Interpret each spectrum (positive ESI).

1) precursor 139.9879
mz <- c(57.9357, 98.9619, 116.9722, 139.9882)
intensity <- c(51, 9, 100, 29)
Reads as inorganic or metal-containing ion. Estimated probability 0.80. Retention 878 s.

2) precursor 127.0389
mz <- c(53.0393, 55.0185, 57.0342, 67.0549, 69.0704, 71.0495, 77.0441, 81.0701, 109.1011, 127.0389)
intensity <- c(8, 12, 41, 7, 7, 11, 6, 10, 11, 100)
Tentative composition C6H7O3+. Estimated probability 0.58. Retention 463 s.
Assigned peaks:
53.0393 C4H5+ (loss of C2H2O3)
55.0185 C3H3O+ (loss of C3H4O2)
57.0342 C3H5O+ (loss of C3H2O2)
71.0495 C4H7O+ (loss of C2O2)
127.0389 precursor

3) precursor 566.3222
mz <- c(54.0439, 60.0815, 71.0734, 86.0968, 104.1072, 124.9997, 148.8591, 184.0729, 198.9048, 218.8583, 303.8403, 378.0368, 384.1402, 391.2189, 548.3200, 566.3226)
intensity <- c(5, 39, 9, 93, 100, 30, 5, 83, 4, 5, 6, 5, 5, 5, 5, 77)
Tentative composition C30H49NO7P+. Estimated probability 0.51. Retention 566 s.
Assigned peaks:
60.0815 C3H10N+
86.0968 C5H12N+
104.1072 C5H14NO+
124.9997 C2H6O4P+
184.0729 C5H15NO4P+
566.3226 precursor

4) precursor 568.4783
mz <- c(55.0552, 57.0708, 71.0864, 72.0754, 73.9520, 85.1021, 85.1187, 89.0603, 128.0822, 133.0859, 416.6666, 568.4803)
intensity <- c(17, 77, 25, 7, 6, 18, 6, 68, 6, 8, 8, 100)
[M+NH4]+ of C30H62O8; a weak lead is CCCCCCCCCCCCOCCOCCOCCOCCOCCOCCOCCOCCCC or something close to it. Likely class: Organooxygen compounds. Estimated probability 0.55. Retention 894 s.
Assigned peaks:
55.0552 C4H7+
57.0708 C4H9+
71.0864 C5H11+
85.1021 C6H13+
568.4803 precursor
Ranked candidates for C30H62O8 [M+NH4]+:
55% CCCCCCCCCCCCOCCOCCOCCOCCOCCOCCOCCOCCCC
45% not listed

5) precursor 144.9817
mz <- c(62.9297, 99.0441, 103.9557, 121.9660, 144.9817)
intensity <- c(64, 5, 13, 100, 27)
Reads as inorganic or metal-containing ion. Estimated probability 0.80. Retention 802 s.

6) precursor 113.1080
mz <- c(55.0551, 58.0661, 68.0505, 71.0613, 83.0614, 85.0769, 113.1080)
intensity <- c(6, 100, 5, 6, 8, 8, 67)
C6H13N2+; most likely C6H12N2 as [M+H]+. No structure assigned. Estimated probability 0.88. Retention 904 s.
Assigned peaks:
55.0551 C4H7+ (loss of C2H6N2)
58.0661 C3H8N+ (loss of C3H5N)
68.0505 C4H6N+ (loss of C2H7N)
71.0613 C3H7N2+ (loss of C3H6)
83.0614 C4H7N2+ (loss of C2H6)
85.0769 C4H9N2+ (loss of C2H4)
113.1080 precursor

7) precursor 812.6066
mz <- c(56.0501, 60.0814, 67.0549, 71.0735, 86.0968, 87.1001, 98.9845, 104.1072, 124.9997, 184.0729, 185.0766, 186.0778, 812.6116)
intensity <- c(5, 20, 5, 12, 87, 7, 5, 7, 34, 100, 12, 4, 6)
Small ions: 104.1072 C5H14NO+, 86.0968 C5H12N+, 60.0814 C3H10N+. Retention 824 s.

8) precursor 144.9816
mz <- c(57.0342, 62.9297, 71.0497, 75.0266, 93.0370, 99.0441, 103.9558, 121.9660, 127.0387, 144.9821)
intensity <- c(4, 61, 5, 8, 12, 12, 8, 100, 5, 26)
Reads as inorganic or metal-containing ion. Estimated probability 0.80. Retention 655 s.

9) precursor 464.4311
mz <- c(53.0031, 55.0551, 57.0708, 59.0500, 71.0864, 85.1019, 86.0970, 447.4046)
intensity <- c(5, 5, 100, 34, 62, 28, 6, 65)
C26H58NO5+; most likely C26H54O5 as [M+NH4]+. No structure assigned. Likely class: Organooxygen compounds. Estimated probability 0.80. Retention 840 s.
Assigned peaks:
53.0031 C3HO+
55.0551 C4H7+
57.0708 C4H9+
59.0500 C3H7O+
71.0864 C5H11+
85.1019 C6H13+
447.4046 C26H55O5+ (loss of NH3)
Ranked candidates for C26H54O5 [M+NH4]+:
15% CCCCCCCCCCCCCCOCC(C)OCC(C)OCC(C)OCC(C)O (in silico)
85% not listed

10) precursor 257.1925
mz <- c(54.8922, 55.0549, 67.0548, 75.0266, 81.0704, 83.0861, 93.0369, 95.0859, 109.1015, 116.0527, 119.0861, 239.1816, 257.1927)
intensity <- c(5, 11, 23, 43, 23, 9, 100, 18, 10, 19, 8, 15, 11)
Likely aluminium adduct ion: AlC13H28NO2+. Estimated probability 0.63. Retention 523 s.

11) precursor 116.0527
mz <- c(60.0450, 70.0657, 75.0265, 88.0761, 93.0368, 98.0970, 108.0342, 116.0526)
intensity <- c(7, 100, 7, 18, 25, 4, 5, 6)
C5H10NS+; most likely C5H9NS as [M+H]+. No structure assigned. Estimated probability 0.86. Retention 483 s.
Assigned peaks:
70.0657 C4H8N+ (loss of CH2S)
75.0265 C3H7S+ (loss of C2H3N)
116.0526 precursor

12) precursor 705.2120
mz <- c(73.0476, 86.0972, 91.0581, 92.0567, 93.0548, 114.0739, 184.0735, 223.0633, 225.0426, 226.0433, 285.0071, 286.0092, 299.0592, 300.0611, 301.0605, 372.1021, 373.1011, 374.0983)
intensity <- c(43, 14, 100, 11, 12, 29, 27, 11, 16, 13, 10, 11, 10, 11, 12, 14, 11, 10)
Small ions: 93.0548 C3H9O3+, 86.0972 C5H12N+. Retention 847 s.

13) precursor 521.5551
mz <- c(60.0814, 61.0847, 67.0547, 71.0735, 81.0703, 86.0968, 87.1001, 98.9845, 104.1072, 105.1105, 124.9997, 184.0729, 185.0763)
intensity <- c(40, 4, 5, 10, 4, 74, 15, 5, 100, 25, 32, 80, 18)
Small ions: 104.1072 C5H14NO+, 86.0968 C5H12N+, 60.0814 C3H10N+. Retention 609 s.

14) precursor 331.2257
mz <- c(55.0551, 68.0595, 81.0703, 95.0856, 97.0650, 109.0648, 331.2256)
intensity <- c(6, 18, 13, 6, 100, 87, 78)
Tentatively 21-hydroxyprogesterone64-85-7, CC12CCC(=O)C=C1CCC1C2CCC2(C)C(C(=O)CO)CCC12 (C21H30O3, [M+H]+). Likely class: Steroids and steroid derivatives. Estimated probability 0.51. Retention 480 s.
Assigned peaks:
55.0551 C4H7+
81.0703 C6H9+
95.0856 C7H11+
97.0650 C6H9O+
109.0648 C7H9O+
331.2256 precursor
Ranked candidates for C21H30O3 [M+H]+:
51% 21-hydroxyprogesterone64-85-7, CC12CCC(=O)C=C1CCC1C2CCC2(C)C(C(=O)CO)CCC12
15% 16alpha-hydroxyprogesterone, CC(=O)C1C(O)CC2C3CCC4=CC(=O)CCC4(C)C3CCC21C
7% hydroxyprogesterone, CC(=O)C1(O)CCC2C3CCC4=CC(=O)CCC4(C)C3CCC21C
6% CC12CCC(=O)C=C1CCC1C2CCC2(C)C1CCC21OC1(C)O
4% CCC12CCC3C(CCC4=CC(=O)CCC43C)C1CCC2C(=O)O
17% not listed

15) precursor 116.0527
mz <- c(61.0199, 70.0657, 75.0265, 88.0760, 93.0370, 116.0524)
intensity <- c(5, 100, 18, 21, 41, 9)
C5H10NS+; most likely C5H9NS as [M+H]+. No structure assigned. Estimated probability 0.86. Retention 552 s.
Assigned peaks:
70.0657 C4H8N+ (loss of CH2S)
75.0265 C3H7S+ (loss of C2H3N)
116.0524 precursor

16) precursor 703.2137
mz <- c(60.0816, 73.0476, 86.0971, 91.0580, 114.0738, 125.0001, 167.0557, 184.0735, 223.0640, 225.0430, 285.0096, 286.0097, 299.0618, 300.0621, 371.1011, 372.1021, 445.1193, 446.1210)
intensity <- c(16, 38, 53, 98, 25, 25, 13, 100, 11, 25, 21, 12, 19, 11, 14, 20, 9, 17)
Small ions: 86.0971 C5H12N+, 60.0816 C3H10N+. Retention 839 s.

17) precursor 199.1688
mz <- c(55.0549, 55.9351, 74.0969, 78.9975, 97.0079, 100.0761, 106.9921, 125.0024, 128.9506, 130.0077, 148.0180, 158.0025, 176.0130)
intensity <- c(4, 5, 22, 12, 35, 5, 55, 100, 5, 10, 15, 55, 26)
Tentative composition C12H23O2+. This spectrum alone may not be enough to confirm it. Some main peaks are unassigned, so the spectrum may be mixed. Retention 502 s.

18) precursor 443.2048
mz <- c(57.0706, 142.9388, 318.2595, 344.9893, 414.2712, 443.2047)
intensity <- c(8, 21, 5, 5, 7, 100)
Tentative composition C25H31O7+. Retention 874 s.

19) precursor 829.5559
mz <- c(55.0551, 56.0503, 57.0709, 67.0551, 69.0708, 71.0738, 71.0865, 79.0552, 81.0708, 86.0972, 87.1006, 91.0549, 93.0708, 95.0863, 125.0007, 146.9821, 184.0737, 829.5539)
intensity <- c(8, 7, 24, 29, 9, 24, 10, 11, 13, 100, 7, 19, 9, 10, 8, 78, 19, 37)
Small ions: 95.0863 C7H11+, 93.0708 C7H9+, 91.0549 C7H7+, 86.0972 C5H12N+, 81.0708 C6H9+, 79.0552 C6H7+, 71.0865 C5H11+, 69.0708 C5H9+, 67.0551 C5H7+, 57.0709 C4H9+, 56.0503 C3H6N+, 55.0551 C4H7+. Retention 847 s.

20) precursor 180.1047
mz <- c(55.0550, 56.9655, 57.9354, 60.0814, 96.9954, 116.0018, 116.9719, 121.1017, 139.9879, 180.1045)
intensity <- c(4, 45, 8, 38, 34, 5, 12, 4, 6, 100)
Small ions: 60.0814 C3H10N+. Retention 539 s.

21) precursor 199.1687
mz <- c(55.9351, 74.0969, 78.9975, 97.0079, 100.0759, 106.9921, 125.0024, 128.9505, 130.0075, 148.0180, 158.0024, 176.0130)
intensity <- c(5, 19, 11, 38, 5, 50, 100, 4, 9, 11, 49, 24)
Tentative composition C12H23O2+. This spectrum alone may not be enough to confirm it. Some main peaks are unassigned, so the spectrum may be mixed. Retention 474 s.

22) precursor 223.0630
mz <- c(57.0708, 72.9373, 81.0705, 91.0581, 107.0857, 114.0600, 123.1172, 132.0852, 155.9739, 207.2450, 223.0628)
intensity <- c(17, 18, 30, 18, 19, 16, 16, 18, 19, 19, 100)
Reads as inorganic or metal-containing ion. A better scan would help confirm this. Estimated probability 0.78. Retention 450 s.

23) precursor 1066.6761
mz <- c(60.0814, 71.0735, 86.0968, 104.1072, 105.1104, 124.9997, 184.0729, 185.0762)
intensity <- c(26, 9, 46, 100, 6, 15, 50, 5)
Small ions: 104.1072 C5H14NO+, 86.0968 C5H12N+, 60.0814 C3H10N+. Retention 608 s.

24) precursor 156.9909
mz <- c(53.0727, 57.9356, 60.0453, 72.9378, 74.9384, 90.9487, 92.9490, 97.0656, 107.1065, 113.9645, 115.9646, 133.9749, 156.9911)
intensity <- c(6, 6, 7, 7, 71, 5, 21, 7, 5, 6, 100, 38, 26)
Reads as inorganic or metal-containing ion. Estimated probability 0.80. Retention 831 s.

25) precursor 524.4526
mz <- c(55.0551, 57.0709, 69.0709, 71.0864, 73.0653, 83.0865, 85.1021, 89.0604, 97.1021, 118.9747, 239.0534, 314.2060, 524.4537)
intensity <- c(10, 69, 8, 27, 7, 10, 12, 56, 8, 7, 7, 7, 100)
[M+NH4]+ of C28H58O7; a weak lead is CCCCCCCCCCCCOCCOCCOCCOCCOCCOCCOCCCC or something close to it. Estimated probability 0.52. Retention 900 s.
Assigned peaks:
55.0551 C4H7+
57.0709 C4H9+
69.0709 C5H9+
71.0864 C5H11+
73.0653 C4H9O+
83.0865 C6H11+
85.1021 C6H13+
97.1021 C7H13+
524.4537 precursor
Ranked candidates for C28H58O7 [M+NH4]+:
52% CCCCCCCCCCCCOCCOCCOCCOCCOCCOCCOCCCC
4% CCCCCCCCCCCCCCCCOCCOCCOCCOCCOCCOCCO
44% not listed

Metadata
Organism or sample type: Mus musculus domesticus
Instrument: Q Exactive
Sample metadata: material: serum
Project: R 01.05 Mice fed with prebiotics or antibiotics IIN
